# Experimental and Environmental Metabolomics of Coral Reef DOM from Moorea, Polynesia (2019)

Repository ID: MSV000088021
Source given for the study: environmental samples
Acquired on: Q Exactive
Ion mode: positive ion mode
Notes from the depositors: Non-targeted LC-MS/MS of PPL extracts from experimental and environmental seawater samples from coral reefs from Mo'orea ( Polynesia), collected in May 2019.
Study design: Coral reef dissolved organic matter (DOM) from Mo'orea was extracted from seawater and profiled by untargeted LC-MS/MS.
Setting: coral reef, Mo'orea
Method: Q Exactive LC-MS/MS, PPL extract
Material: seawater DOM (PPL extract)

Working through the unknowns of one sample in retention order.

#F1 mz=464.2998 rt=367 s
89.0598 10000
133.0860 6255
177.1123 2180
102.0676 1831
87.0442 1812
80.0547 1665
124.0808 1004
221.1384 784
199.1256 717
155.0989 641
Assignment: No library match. Candidate ion formulas, none certain: C26H42NO6+, score 0.10. Small ions: 133.0860 C6H13O3+, 89.0598 C4H9O2+, 87.0442 C4H7O2+. Commonly read as 133.0860 (polyethylene glycol unit), 89.0598 (polyethylene glycol unit), though other structures fit.

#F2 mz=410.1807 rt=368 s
321.1124 10000 (C20H17O4+ (loss of H11NO4))
339.1230 9624 (C20H19O5+ (loss of H9NO3))
311.1279 6489 (C19H19O4+ (loss of CH9NO4))
293.1177 5190 (C19H17O3+)
265.1226 4976 (C18H17O2+)
357.1329 3748 (C20H21O6+ (loss of 2 H2O + NH3))
375.1434 3547 (C20H23O7+ (loss of H2O + NH3))
375.1814 3240
393.1539 3213 (C20H25O8+ (loss of NH3))
275.1064 2668 (C19H15O2+)
Assignment: Ion C20H28NO8+, likely [M+NH4]+ of C20H24O8; structure open.

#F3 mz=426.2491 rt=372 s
96.0808 10000 (C6H10N+)
408.2351 9150
99.0441 4827 (C5H7O2+)
426.2509 3352 (C22H36NO7+ precursor)
391.1763 3210
373.1652 2087
345.1705 1929 (C20H25O5+ (loss of C2H11NO2))
114.0915 1844 (C6H12NO+)
97.0649 1740 (C6H9O+)
184.0971 1542 (C9H14NO3+)
Assignment: Best ion formula, uncertain: C22H36NO7+. A better scan would help confirm this.

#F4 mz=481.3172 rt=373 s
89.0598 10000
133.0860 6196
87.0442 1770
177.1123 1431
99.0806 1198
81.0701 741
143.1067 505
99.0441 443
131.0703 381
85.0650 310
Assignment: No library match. Candidate ion formulas, none certain: C27H45O7+, score 0.18. Small ions: 143.1067 C8H15O2+, 133.0860 C6H13O3+, 99.0806 C6H11O+, 89.0598 C4H9O2+, 87.0442 C4H7O2+, 81.0701 C6H9+. Commonly read as 133.0860 (polyethylene glycol unit), 89.0598 (polyethylene glycol unit), though other structures fit.

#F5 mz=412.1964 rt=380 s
377.1581 10000
359.1487 5391 (C20H23O6+ (loss of 2 H2O + NH3))
395.1691 5239
331.1541 5195 (C19H23O5+ (loss of CH7NO3))
349.1648 4197 (C19H25O6+ (loss of CH5NO2))
313.1432 3438 (C19H21O4+ (loss of CH9NO4))
359.1865 3323
377.1981 2593
285.1487 2145 (C18H21O3+)
317.1387 2062 (C18H21O5+ (loss of C2H9NO3))
Assignment: Ion C20H30NO8+, likely [M+NH4]+ of C20H26O8; structure open.

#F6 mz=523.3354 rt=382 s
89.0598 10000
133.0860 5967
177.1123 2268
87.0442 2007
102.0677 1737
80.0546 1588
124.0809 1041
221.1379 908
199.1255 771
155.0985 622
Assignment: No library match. Candidate ion formulas, none certain: C26H48N2NaO7+, score 0.11. Small ions: 133.0860 C6H13O3+, 89.0598 C4H9O2+, 87.0442 C4H7O2+. Commonly read as 133.0860 (polyethylene glycol unit), 89.0598 (polyethylene glycol unit), though other structures fit.

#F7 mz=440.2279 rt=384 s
405.1918 10000 (C22H29O7+ (loss of H2O + NH3))
387.1807 7710 (C22H27O6+ (loss of 2 H2O + NH3))
99.0441 7539 (C5H7O2+)
405.1530 6099
359.1861 6050 (C21H27O5+ (loss of CH7NO3))
341.1753 5327 (C21H25O4+ (loss of CH9NO4))
423.1643 4373
377.1595 3926 (C20H25O7+ (loss of C2H9NO))
359.1485 3906 (C20H23O6+ (loss of C2H11NO2))
423.2149 3777
Assignment: Ion C22H34NO8+, likely [M+NH4]+ of C22H30O8; structure open.

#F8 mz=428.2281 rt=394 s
410.2287 10000
393.1922 8535 (C21H29O7+ (loss of H2O + NH3))
393.1529 7817
375.1810 7686 (C21H27O6+ (loss of 2 H2O + NH3))
347.1862 5894 (C20H27O5+ (loss of CH7NO3))
347.1485 4995 (C19H23O6+ (loss of C2H11NO2))
329.1748 4902 (C20H25O4+ (loss of CH9NO4))
117.0911 4443 (C6H13O2+)
365.1595 4238 (C19H25O7+ (loss of C2H9NO))
375.1420 3816
Assignment: Ion C21H34NO8+, likely [M+NH4]+ of C21H30O8; structure open.

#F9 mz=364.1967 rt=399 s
201.1122 10000 (C10H17O4+)
129.0547 5664 (C6H9O3+)
111.0441 4578 (C6H7O2+)
147.0653 3945 (C6H11O4+)
101.0598 2275 (C5H9O2+)
183.1017 1393 (C10H15O3+)
329.1643 571
83.0493 450 (C5H7O+)
347.1492 400
347.1859 327
Assignment: Tentatively 6-[4-(5-carboxypentanoyloxy)butoxy]-6-oxohexanoic acid, O=C(O)CCCCC(=O)OCCCCOC(=O)CCCCC(=O)O or a related isomer (C16H26O8, [M+NH4]+).
Structure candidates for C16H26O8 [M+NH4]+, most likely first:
- 6-[4-(5-carboxypentanoyloxy)butoxy]-6-oxohexanoic acid, O=C(O)CCCCC(=O)OCCCCOC(=O)CCCCC(=O)O 0.41
- 6-[3-(5-carboxypentanoyloxy)butoxy]-6-oxohexanoic acid, CC(CCOC(=O)CCCCC(=O)O)OC(=O)CCCCC(=O)O 0.15
- not listed 0.44

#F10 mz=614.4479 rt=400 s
614.4481 10000 (C30H64NO11+ precursor)
376.3063 2366 (C20H42NO5+)
420.3324 1892 (C22H46NO6+)
332.2801 1863 (C18H38NO4+)
464.3585 847 (C24H50NO7+)
89.0598 790 (C4H9O2+)
184.2060 580 (C12H26N+)
86.0965 456 (C5H12N+)
200.2005 438 (C12H26NO+)
114.0914 425 (C6H12NO+)
Assignment: Best ion formula, uncertain: C30H64NO11+.

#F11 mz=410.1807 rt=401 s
339.1232 10000 (C20H19O5+ (loss of H9NO3))
357.1331 8774 (C20H21O6+ (loss of 2 H2O + NH3))
293.1177 7383 (C19H17O3+)
311.1281 6855 (C19H19O4+ (loss of CH9NO4))
375.1813 5894
393.1919 4417
209.0808 4329 (C11H13O4+)
375.1427 4307
265.1228 3557 (C18H17O2+)
267.1017 3169 (C17H15O3+)
Assignment: Ion C20H28NO8+, likely [M+NH4]+ of C20H24O8; structure open.

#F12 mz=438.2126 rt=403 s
231.0936 10000
403.1754 9453 (C22H27O7+ (loss of H2O + NH3))
421.1875 7280
357.1698 6558 (C21H25O5+ (loss of CH7NO3))
385.1644 5322 (C22H25O6+ (loss of 2 H2O + NH3))
375.1809 4722 (C21H27O6+ (loss of CH5NO2))
339.1595 3806 (C21H23O4+ (loss of CH9NO4))
385.2028 3650
311.1642 3428 (C20H23O3+)
339.1969 2830
Assignment: Ion C22H32NO8+, likely [M+NH4]+ of C22H28O8; structure open.

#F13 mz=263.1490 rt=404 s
101.0234 10000 (C4H5O3+)
159.0654 6260 (C7H11O4+)
245.1535 2532
245.1164 2496
217.1223 2230
203.1069 2142
191.0918 1997 (C8H15O5+ (loss of C4H8O))
145.1012 1846 (C11H13+)
157.1015 1796
171.1167 1744
Assignment: Ion C12H23O6+, likely [M+H]+ of C12H22O6; structure open.

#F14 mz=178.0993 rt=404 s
178.0996 10000 (C8H17ClNO+ precursor)
97.1013 6748 (C7H13+ (loss of CH4ClNO))
83.0857 4236 (C6H11+ (loss of C2H6ClNO))
125.0962 3213
86.0602 1013 (C4H8NO+ (loss of C4H9Cl))
107.0856 970
100.1122 926 (C6H14N+ (loss of C2H3ClO))
142.1228 917 (C8H16NO+ (loss of HCl))
100.0757 724 (C5H10NO+ (loss of C3H7Cl))
81.0701 606 (C6H9+ (loss of C2H8ClNO))
Assignment: Tentatively 8-chlorooctanamide, NC(=O)CCCCCCCCl (C8H16ClNO, [M+H]+). Class: Fatty Acyls.
Structure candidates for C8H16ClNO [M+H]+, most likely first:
- 8-chlorooctanamide, NC(=O)CCCCCCCCl 0.64
- not listed 0.36

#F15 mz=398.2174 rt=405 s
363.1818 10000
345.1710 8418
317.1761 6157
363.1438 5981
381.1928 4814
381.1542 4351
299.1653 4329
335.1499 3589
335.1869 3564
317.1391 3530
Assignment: Ion C20H32NO7+, likely [M+NH4]+ of C20H28O7; structure open.

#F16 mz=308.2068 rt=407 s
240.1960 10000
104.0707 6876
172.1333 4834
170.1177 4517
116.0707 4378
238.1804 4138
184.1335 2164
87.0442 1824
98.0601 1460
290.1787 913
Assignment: Best ion formula, uncertain: C14H30NO6+. A better scan would help confirm this.

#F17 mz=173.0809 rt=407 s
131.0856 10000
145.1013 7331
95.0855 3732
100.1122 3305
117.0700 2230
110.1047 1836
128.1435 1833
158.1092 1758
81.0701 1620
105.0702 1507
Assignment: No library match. No confident formula. Small ions: 105.0702 C8H9+, 95.0855 C7H11+, 81.0701 C6H9+.

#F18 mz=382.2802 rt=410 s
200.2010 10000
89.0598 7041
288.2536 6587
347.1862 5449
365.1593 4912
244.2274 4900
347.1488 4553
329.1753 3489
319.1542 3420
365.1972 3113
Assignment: Composition C18H40NO7+; not identified further. A better scan would help confirm this. Much of the strong signal is not assigned to this ion.

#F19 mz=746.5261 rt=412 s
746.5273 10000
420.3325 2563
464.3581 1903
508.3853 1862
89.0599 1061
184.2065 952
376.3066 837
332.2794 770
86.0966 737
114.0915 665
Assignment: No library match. Candidate ion formulas, none certain: C36H76NO14+, score 0.29. Small ions: 114.0915 C6H12NO+, 89.0599 C4H9O2+, 86.0966 C5H12N+. Commonly read as 89.0599 (polyethylene glycol unit), 86.0966 (leucine or isoleucine immonium), though other structures fit.

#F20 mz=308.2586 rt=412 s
308.2585 10000 (C19H34NO2+ precursor)
240.1960 8032 (C14H26NO2+ (loss of C5H8))
104.0706 4695 (C4H10NO2+)
238.1803 3242 (C14H24NO2+ (loss of C5H10))
116.0707 3076 (C5H10NO2+)
172.1334 3025 (C9H18NO2+)
170.1178 2996 (C9H16NO2+)
291.1589 1711
184.1335 1649 (C10H18NO2+)
273.1486 1539
Assignment: Best ion formula, uncertain: C19H34NO2+.

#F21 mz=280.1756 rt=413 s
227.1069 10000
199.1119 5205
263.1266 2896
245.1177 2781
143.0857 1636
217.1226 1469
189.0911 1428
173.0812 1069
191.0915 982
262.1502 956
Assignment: Composition C12H26NO6+; not identified further. A better scan would help confirm this. Much of the strong signal is not assigned to this ion.

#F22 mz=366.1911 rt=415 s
349.1660 10000
331.1551 8984 (C19H23O5+ (loss of H2O + NH3))
303.1592 4521 (C18H23O4+ (loss of CH5NO2))
285.1497 4487 (C18H21O3+ (loss of CH7NO3))
331.1918 3938
366.1931 3184 (C19H28NO6+ precursor)
313.1448 3108
313.1810 2384
271.1339 2255 (C17H19O3+ (loss of C2H9NO3))
257.1547 2216 (C17H21O2+)
Assignment: Ion C19H28NO6+, likely [M+NH4]+ of C19H24O6; structure open.

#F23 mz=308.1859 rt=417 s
290.2122 10000
308.1894 5688 (C17H26NO4+ precursor)
291.1598 4362 (C17H23O4+ (loss of NH3))
290.1791 3520
273.1489 3410 (C17H21O3+ (loss of H2O + NH3))
291.1236 2633
290.1440 2199
151.0753 1852 (C9H11O2+)
245.1539 1848 (C16H21O2+ (loss of CH5NO2))
262.1494 1747
Assignment: Ion C17H26NO4+, likely [M+NH4]+ of C17H22O4; structure open.

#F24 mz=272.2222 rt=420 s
160.0969 10000 (C7H14NO3+)
100.0757 8325 (C5H10NO+)
272.2220 5444 (C15H30NO3+ precursor)
Assignment: Ion C15H30NO3+, likely [M+H]+ of C15H29NO3; structure open.

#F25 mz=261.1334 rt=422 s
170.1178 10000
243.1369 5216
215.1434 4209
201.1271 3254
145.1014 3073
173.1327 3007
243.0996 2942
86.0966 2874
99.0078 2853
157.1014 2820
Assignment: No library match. No confident formula. Small ions: 170.1178 C9H16NO2+, 99.0078 C4H3O3+, 86.0966 C5H12N+. Commonly read as 86.0966 (leucine or isoleucine immonium), though other structures fit.

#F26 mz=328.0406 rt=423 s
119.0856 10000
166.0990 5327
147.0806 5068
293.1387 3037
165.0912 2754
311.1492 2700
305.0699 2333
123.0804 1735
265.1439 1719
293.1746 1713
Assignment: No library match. Candidate ion formulas, none certain: C14H15ClNO4S+, score 0.19. Small ions: 123.0804 C8H11O+, 119.0856 C9H11+.

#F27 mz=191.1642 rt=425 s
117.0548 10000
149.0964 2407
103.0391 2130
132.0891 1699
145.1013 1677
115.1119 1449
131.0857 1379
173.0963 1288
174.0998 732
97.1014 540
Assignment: Composition C10H23O3+; not identified further. A better scan would help confirm this. Much of the strong signal is not assigned to this ion.

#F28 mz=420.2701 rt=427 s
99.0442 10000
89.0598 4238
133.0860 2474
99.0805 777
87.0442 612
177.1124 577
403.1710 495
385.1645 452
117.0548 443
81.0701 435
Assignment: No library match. No confident formula. Small ions: 133.0860 C6H13O3+, 99.0805 C6H11O+, 99.0442 C5H7O2+, 89.0598 C4H9O2+, 87.0442 C4H7O2+. Commonly read as 133.0860 (polyethylene glycol unit), 89.0598 (polyethylene glycol unit), though other structures fit.

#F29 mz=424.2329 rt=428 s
321.1123 10000
293.1175 8262 (C19H17O3+)
299.1287 7354
389.1969 4531 (C22H29O6+ (loss of H2O + NH3))
225.0913 4487 (C15H13O2+)
389.1587 4143
353.1387 3850
371.1860 3599 (C22H27O5+ (loss of 2 H2O + NH3))
339.1233 3423
263.1068 3313
Assignment: Ion C22H34NO7+, likely [M+NH4]+ of C22H30O7; structure open. A better scan would help confirm this.

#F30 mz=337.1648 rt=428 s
101.0598 10000 (C5H9O2+)
115.0754 5825 (C6H11O2+)
259.1333 5410 (C16H19O3+ (loss of C2H6O3))
319.1542 5112 (C18H23O5+ (loss of H2O))
102.0631 3970
337.1645 3528 (C18H25O6+ precursor)
116.0788 3359
273.1489 3206 (C17H21O3+ (loss of CH2O2 + H2O))
173.1327 2581 (C13H17+)
319.1904 2380
Assignment: Ion C18H25O6+, likely [M+H]+ of C18H24O6; structure open. A better scan would help confirm this.
Structure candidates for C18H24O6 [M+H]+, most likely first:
- CC1(C(=O)O)C(O)CCC2(C=O)C3CCC4(O)CC3(CC4=O)CC21 0.06
- CC(O)C1OC(=O)CC2C3(C)CCCC4(C)C(=O)OC(C43)C3OC132 (in silico) 0.04
- not listed 0.90
